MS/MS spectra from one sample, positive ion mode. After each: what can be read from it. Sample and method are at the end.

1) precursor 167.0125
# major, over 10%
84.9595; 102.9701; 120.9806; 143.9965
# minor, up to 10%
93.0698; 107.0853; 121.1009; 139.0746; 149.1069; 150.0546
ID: Likely inorganic or metal-containing ion. Confidence 0.80. It comes off at 136 s.

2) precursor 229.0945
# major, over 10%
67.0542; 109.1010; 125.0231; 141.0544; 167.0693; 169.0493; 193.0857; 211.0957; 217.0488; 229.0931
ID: By mass alone: 169.0493 C8H9O4+, 109.1010 C8H13+, 67.0542 C5H7+. No confident formula. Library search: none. It comes off at 136 s.

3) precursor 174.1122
# major, over 10%
86.0962 [C5H12N+ (loss of C3H4O3)]; 128.1068 [C7H14NO+ (loss of CH2O2)]; 132.1017 [C6H14NO2+ (loss of C2H2O)]
# minor, up to 10%
67.0543 [C5H7+]; 87.0996; 109.1010
ID: Tentatively N-acetyl-l-leucine, CC(=O)NC(CC(C)C)C(=O)O or a related isomer (C8H15NO3, [M+H]+). Confidence 0.64. It comes off at 136 s.
Ranked candidates for C8H15NO3 [M+H]+: N-acetyl-l-leucine, CC(=O)NC(CC(C)C)C(=O)O: 0.64 | N-Acetyl-allo-isoleucine, CCC(C)C(NC(C)=O)C(=O)O: 0.06 | N-acetyl-d-norleucine, CCCCC(NC(C)=O)C(=O)O: 0.06 | other: 0.24

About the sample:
Organism: Alternaria
Instrument: Q Exactive
This injection: method: C18 reverse phase, positive ESI, Q Exactive; material: fungal culture extract; extract: ethyl acetate; time: 3 weeks
Project: Chemical and Genetic Fungal Diversity
Keywords: LCMS, ALTERNARIA
Accession: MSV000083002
